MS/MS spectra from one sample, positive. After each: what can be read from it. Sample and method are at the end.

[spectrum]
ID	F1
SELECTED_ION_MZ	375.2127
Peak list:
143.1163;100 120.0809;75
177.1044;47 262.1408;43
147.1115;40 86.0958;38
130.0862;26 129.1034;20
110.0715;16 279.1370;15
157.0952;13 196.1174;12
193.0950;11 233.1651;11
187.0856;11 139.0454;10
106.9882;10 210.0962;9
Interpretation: By mass alone: 130.0862 C6H12NO2+, 120.0809 C8H10N+, 110.0715 C5H8N3+, 86.0958 C5H12N+. Commonly read as 120.0809 (phenylalanine immonium), 110.0715 (histidine immonium), 86.0958 (leucine or isoleucine immonium), though other structures fit. No confident formula. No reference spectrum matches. Retention time: 192 s.

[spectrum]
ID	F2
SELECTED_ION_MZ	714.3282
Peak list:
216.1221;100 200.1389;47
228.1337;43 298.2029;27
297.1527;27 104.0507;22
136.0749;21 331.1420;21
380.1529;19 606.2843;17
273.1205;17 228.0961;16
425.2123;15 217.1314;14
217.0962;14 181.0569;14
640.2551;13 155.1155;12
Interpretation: By mass alone: 136.0749 C8H10NO+. Commonly read as 136.0749 (tyrosine immonium), though other structures fit. No confident formula. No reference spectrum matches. Retention time: 208 s.

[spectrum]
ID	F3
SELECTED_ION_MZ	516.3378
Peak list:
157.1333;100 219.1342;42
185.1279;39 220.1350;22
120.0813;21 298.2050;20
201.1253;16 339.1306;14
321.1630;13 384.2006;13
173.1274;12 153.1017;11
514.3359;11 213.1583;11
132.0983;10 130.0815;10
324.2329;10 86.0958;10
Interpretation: Tentative composition C24H46N5O7+. A better scan would help confirm this. Retention time: 219 s.
Assigned peaks: m/z 384.2006 C19H30NO7+; m/z 219.1342 C9H19N2O4+; m/z 201.1253 C12H15N3+•; m/z 185.1279 C9H17N2O2+; m/z 173.1274 C8H17N2O2+; m/z 157.1333 C8H17N2O+; m/z 153.1017 C8H13N2O+; m/z 120.0813 C8H10N+; m/z 86.0958 C5H12N+

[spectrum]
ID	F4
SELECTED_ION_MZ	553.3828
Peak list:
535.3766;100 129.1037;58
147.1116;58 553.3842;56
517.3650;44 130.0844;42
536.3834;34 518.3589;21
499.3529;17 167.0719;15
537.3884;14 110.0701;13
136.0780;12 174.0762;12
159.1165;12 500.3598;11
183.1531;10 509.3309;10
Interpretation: Tentative composition C30H53N2O7+. Retention time: 228 s.

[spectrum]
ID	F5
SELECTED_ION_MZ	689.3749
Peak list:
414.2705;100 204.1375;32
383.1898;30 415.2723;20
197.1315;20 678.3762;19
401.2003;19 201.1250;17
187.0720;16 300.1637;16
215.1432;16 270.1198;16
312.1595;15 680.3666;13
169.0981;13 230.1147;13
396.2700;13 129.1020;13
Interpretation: By mass alone: 129.1020 C6H13N2O+. No confident formula. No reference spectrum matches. Retention time: 236 s.

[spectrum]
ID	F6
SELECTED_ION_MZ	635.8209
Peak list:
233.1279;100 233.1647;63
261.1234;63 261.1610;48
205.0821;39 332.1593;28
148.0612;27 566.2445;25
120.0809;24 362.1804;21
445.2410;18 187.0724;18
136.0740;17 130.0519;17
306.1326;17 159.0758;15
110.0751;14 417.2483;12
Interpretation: By mass alone: 159.0758 C6H11N2O3+, 148.0612 C6H6N5+, 120.0809 C8H10N+. Commonly read as 120.0809 (phenylalanine immonium), though other structures fit. No confident formula. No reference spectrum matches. Retention time: 239 s.

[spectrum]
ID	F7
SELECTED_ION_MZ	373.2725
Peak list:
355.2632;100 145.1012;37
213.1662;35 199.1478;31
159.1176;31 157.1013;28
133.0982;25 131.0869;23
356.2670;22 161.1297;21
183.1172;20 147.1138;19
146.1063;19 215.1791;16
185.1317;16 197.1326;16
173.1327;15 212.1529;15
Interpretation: Composition C24H37O3+; not identified further. Retention time: 267 s.

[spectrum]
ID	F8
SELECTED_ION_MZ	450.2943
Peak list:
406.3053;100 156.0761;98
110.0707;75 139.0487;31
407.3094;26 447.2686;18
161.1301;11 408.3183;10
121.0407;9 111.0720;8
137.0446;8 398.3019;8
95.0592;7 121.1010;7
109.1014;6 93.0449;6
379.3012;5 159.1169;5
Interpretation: Tentative composition C24H40N3O5+. Retention time: 275 s.
Assigned peaks: m/z 406.3053 C23H40N3O3+ loss of CO2; m/z 159.1169 C12H15+; m/z 156.0761 C6H10N3O2+; m/z 137.0446 C4H9O5+; m/z 121.1010 C9H13+; m/z 110.0707 C5H8N3+; m/z 109.1014 C8H13+; m/z 95.0592 C5H7N2+; m/z 93.0449 C5H5N2+

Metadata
Species: Mus musculus
Instrument: impact
Extract: methanol-water (1:1)
Method: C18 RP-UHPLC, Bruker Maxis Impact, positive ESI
Material: caecum tissue
Health: healthy
Dataset: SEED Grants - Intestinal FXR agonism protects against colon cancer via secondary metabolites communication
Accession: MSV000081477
